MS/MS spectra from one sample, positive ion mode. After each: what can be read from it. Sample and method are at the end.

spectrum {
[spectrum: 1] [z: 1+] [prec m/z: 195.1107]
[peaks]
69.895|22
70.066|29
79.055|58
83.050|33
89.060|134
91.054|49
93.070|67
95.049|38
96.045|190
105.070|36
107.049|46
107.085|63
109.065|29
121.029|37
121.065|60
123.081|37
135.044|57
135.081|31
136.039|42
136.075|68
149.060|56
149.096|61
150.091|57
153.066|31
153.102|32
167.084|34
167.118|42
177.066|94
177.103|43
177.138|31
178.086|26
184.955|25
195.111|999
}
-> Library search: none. No confident formula. Losses from the precursor: NH3 to 178.086. Small ions: 89.060 C4H9O2+, 83.050 C5H7O+. Possible markers: 89.060 (polyethylene glycol unit). Observed at 1.5 min.

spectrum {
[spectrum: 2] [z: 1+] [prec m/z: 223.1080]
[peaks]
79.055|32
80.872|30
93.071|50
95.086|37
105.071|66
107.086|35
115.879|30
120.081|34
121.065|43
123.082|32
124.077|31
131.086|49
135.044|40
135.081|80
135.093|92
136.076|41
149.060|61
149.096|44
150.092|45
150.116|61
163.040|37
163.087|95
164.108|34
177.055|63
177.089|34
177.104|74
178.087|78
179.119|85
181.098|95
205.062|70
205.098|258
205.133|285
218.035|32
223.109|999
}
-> Ion formula C11H15N2O3+; adduct and structure open. Confidence 0.98. Observed at 1.5 min.
Peak formulas, by exact mass: 79.055: C6H7+ | 93.071: C7H9+ | 95.086: C7H11+ | 105.071: C8H9+ | 107.086: C8H11+ | 120.081: C8H10N+ | 121.065: C8H9O+ | 124.077: C7H10NO+ loss of C4H5NO2 | 131.086: C10H11+ loss of CH4N2O3 | 135.044: C8H7O2+ loss of C3H8N2O | 135.081: C9H11O+ loss of C2H4N2O2 | 135.093: C8H11N2+ loss of C3H4O3 | 136.076: C8H10NO+ loss of C3H5NO2 | 149.060: C9H9O2+ loss of C2H6N2O | 149.096: C10H13O+ loss of CH2N2O2 | 150.092: C9H12NO+ loss of C2H3NO2 | 150.116: C9H14N2+• | 163.040: C9H7O3+ loss of C2H8N2 | 163.087: C9H11N2O+ loss of C2H4O2 | 164.108: C10H14NO+ loss of CHNO2 | 177.055: C10H9O3+ loss of CH6N2 | 178.087: C10H12NO2+ loss of CH3NO | 179.119: C10H15N2O+ loss of CO2 | 181.098: C9H13N2O2+ loss of C2H2O | 205.098: C11H13N2O2+ loss of H2O | 223.109: C11H15N2O3+ (precursor)

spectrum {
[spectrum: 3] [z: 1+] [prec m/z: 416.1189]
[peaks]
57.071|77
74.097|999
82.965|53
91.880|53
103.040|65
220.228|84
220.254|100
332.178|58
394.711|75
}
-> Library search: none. Tentative formulas, best first: C17H22NO11+ (score 0.57, explains 41%). Under C17H22NO11+: fragment formulas: 103.040 C4H7O3+, 57.071 C4H9+. Observed at 1.8 min.

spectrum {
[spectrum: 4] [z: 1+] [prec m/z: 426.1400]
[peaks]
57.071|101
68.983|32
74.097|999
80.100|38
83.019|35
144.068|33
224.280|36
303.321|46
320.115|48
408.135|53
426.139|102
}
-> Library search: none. Tentative formulas, best first: C19H24NO10+ (score 0.59, explains 42%). Under C19H24NO10+: main product ions: 320.115 C16H18NO6+, 57.071 C4H9+. Observed at 2.2 min.

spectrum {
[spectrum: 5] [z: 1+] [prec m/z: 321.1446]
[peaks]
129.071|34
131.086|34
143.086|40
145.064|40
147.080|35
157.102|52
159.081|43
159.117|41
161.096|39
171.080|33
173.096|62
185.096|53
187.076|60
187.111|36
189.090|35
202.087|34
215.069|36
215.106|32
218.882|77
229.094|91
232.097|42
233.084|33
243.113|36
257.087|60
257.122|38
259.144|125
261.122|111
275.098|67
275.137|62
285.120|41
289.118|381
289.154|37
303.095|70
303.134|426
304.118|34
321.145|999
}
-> Ion formula C16H21N2O5+; adduct and structure open. Observed at 2.2 min.

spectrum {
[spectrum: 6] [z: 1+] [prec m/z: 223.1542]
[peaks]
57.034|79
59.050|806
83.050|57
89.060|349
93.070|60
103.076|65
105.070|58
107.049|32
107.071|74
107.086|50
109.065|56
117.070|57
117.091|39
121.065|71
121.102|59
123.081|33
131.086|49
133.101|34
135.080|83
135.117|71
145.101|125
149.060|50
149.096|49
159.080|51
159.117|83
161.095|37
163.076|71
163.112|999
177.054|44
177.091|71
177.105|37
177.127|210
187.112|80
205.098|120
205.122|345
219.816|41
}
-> C10H23O5+; most likely C10H22O5 as [M+H]+. No structure assigned. Observed at 2.4 min.

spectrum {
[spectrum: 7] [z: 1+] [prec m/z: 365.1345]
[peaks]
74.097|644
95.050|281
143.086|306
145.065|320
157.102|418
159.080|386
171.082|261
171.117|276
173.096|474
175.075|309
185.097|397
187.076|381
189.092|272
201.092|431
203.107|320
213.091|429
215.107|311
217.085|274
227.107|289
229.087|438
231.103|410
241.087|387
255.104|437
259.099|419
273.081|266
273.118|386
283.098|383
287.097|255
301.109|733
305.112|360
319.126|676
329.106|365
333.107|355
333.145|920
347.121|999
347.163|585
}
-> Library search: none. No confident formula. Small ions: 157.102 C12H13+, 95.050 C6H7O+, 74.097 C4H12N+. Observed at 2.5 min.

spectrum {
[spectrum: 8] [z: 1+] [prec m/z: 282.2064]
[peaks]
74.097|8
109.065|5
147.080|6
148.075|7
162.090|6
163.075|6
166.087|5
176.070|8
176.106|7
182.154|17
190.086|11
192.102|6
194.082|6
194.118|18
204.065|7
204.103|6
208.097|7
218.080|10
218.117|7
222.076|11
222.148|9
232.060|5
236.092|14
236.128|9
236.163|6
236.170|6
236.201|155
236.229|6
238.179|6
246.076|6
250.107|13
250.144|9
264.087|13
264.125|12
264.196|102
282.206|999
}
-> Ion formula C16H28NO3+; adduct and structure open. This scan alone may not settle the call. Confidence 0.92. Observed at 2.6 min.
Peak formulas, by exact mass: 74.097: C4H12N+ | 147.080: C10H11O+ | 194.118: C11H16NO2+ loss of C5H12O | 236.201: C15H26NO+ loss of CH2O2 | 282.206: C16H28NO3+ (precursor)

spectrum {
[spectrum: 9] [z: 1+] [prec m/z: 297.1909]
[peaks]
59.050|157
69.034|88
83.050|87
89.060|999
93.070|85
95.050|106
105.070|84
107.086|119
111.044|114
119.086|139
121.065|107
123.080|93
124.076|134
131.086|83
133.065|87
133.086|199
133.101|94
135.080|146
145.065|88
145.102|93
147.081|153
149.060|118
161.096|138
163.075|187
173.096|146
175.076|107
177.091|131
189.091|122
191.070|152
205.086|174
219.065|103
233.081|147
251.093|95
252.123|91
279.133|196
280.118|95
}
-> Tentative composition C13H29O7+. Confidence 0.84. Observed at 2.6 min.
Peak formulas, by exact mass: 59.050: C3H7O+ | 69.034: C4H5O+ | 83.050: C5H7O+ | 89.060: C4H9O2+ | 93.070: C7H9+ | 95.050: C6H7O+ | 105.070: C8H9+ | 107.086: C8H11+ | 111.044: C6H7O2+ | 119.086: C9H11+ | 121.065: C8H9O+ | 123.080: C8H11O+ | 131.086: C10H11+ | 133.065: C9H9O+ | 133.086: C6H13O3+ | 133.101: C10H13+ | 135.080: C9H11O+ | 145.065: C10H9O+ | 145.102: C11H13+ | 147.081: C10H11O+ | 149.060: C9H9O2+ | 161.096: C11H13O+ | 163.075: C10H11O2+

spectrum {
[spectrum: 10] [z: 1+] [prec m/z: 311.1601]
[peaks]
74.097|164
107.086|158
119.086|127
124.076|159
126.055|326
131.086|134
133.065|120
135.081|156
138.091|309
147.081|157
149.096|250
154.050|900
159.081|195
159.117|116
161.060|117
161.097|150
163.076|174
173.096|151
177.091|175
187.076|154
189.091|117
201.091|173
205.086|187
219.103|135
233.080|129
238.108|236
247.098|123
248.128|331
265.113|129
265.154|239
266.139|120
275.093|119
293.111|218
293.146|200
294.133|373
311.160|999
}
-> Tentative composition C15H23N2O5+. Confidence 0.87. Observed at 2.7 min.
Peak formulas, by exact mass: 74.097: C4H12N+ | 107.086: C8H11+ | 119.086: C9H11+ | 124.076: C7H10NO+ | 126.055: C6H8NO2+ | 131.086: C10H11+ | 133.065: C9H9O+ | 135.081: C9H11O+ | 138.091: C8H12NO+ | 147.081: C10H11O+ | 149.096: C10H13O+ | 154.050: C7H8NO3+ | 159.081: C11H11O+ | 159.117: C12H15+ | 161.060: C10H9O2+ | 161.097: C11H13O+ | 163.076: C10H11O2+ | 173.096: C12H13O+ | 177.091: C11H13O2+ | 187.076: C12H11O2+ | 189.091: C12H13O2+ | 201.091: C13H13O2+ | 205.086: C12H13O3+ | 219.103: C13H15O3+ loss of C2H8N2O2 | 238.108: C12H16NO4+ loss of C3H7NO | 247.098: C14H15O4+ loss of CH8N2O | 248.128: C14H18NO3+ loss of CH5NO2 | 266.139: C14H20NO4+ loss of CH3NO | 311.160: C15H23N2O5+ (precursor)

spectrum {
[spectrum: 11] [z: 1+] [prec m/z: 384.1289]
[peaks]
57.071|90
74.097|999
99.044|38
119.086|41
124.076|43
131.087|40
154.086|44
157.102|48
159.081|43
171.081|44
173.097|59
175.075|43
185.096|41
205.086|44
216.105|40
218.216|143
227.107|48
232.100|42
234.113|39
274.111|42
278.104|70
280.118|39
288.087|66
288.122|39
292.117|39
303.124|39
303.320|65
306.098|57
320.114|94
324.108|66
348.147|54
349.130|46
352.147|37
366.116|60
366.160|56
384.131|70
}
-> C17H22NO9+; most likely C17H21NO9 as [M+H]+. No structure assigned. This scan alone may not settle the call. Confidence 0.71. Observed at 3.0 min.
Peak formulas, by exact mass: 57.071: C4H9+ | 74.097: C4H12N+ | 119.086: C9H11+ | 124.076: C7H10NO+ | 154.086: C8H12NO2+ | 157.102: C12H13+ | 159.081: C11H11O+ | 171.081: C12H11O+ | 173.097: C12H13O+ | 175.075: C11H11O2+ | 185.096: C13H13O+ | 227.107: C15H15O2+ | 278.104: C14H16NO5+ | 288.087: C15H14NO5+ loss of C2H8O4 | 306.098: C15H16NO6+ loss of C2H6O3 | 320.114: C16H18NO6+ loss of CH2O2 + H2O | 384.131: C17H22NO9+ (precursor)

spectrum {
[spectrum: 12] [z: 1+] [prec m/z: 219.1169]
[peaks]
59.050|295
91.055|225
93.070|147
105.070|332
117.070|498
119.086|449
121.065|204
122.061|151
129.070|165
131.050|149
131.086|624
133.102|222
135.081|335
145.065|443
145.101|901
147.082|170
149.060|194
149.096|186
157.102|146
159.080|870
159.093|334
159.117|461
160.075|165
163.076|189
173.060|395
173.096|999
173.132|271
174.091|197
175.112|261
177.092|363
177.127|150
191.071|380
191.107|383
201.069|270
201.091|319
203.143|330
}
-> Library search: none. No confident formula. Small ions: 93.070 C7H9+, 91.055 C7H7+, 59.050 C3H7O+. Possible markers: 91.055 (benzyl or tropylium). Observed at 3.0 min.

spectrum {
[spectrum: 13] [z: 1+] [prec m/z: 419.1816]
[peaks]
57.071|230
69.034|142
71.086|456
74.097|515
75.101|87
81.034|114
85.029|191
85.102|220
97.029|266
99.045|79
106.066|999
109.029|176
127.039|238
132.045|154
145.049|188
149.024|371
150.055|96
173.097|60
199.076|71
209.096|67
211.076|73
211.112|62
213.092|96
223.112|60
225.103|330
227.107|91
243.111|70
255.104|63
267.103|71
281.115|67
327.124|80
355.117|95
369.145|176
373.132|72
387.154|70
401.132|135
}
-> C21H27N2O7+; most likely C21H26N2O7 as [M+H]+. No structure assigned. Likely class: Benzene and substituted derivatives. Confidence 0.76. Observed at 3.3 min.
Peak formulas, by exact mass: 57.071: C4H9+ | 69.034: C4H5O+ | 71.086: C5H11+ | 74.097: C4H12N+ | 81.034: C5H5O+ | 85.029: C4H5O2+ | 85.102: C6H13+ | 97.029: C5H5O2+ | 99.045: C5H7O2+ | 106.066: C7H8N+ | 109.029: C6H5O2+ | 127.039: C6H7O3+ | 132.045: C8H6NO+ | 145.049: C6H9O4+ | 149.024: C8H5O3+ | 150.055: C8H8NO2+ | 173.097: C12H13O+ | 199.076: C13H11O2+ | 209.096: C15H13O+ | 211.076: C14H11O2+ | 211.112: C15H15O+ | 213.092: C14H13O2+ | 223.112: C16H15O+ | 225.103: C14H13N2O+ | 267.103: C17H15O3+ | 327.124: C19H19O5+ loss of C2H8N2O2

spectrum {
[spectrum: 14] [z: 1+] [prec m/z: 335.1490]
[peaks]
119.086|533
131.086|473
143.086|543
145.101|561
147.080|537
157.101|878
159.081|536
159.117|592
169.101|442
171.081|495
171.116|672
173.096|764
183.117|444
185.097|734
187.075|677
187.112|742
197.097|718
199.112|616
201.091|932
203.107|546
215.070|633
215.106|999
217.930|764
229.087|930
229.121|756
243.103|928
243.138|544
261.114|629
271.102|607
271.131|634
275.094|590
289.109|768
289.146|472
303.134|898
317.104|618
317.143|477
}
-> Ion formula C18H23O6+; adduct and structure open. Confidence 1.00. Observed at 3.6 min.
Peak formulas, by exact mass: 119.086: C9H11+ | 131.086: C10H11+ | 143.086: C11H11+ | 145.101: C11H13+ | 147.080: C10H11O+ | 157.101: C12H13+ | 159.081: C11H11O+ | 159.117: C12H15+ | 169.101: C13H13+ | 171.081: C12H11O+ | 173.096: C12H13O+ | 183.117: C14H15+ | 185.097: C13H13O+ | 187.075: C12H11O2+ | 187.112: C13H15O+ | 197.097: C14H13O+ | 199.112: C14H15O+ | 201.091: C13H13O2+ | 203.107: C13H15O2+ | 215.070: C13H11O3+ | 229.087: C14H13O3+ | 243.103: C15H15O3+ loss of C3H8O3 | 243.138: C16H19O2+ loss of C2H4O4 | 289.109: C16H17O5+ loss of C2H6O

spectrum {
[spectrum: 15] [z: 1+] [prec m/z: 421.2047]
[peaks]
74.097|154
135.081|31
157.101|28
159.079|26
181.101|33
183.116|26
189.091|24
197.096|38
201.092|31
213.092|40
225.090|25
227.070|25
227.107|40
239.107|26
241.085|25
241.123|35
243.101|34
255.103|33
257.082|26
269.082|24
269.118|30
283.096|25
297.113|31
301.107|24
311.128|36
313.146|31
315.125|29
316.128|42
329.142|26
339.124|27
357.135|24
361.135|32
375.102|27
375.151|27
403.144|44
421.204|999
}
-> Tentative composition C17H34NaO10+. Another ion of the same compound would help confirm this. Observed at 3.6 min.

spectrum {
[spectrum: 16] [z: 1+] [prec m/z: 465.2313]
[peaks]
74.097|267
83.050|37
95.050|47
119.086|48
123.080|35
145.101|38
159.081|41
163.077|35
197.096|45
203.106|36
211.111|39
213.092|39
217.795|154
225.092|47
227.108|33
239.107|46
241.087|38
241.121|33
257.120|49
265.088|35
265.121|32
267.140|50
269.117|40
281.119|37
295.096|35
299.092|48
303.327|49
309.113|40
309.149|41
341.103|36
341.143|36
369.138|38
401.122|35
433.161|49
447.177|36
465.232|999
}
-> Tentative composition C19H38NaO11+. Another ion of the same compound would help confirm this. Observed at 3.8 min.

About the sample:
Source given for the study: environmental samples
Acquired on: Q Exactive HF
Preparation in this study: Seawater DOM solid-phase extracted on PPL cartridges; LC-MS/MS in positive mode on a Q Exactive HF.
Setting: ocean cast 43
Material: seawater dissolved organic matter
Extract: PPL solid-phase extraction
Method: LC-MS/MS positive mode, Q Exactive HF
Title: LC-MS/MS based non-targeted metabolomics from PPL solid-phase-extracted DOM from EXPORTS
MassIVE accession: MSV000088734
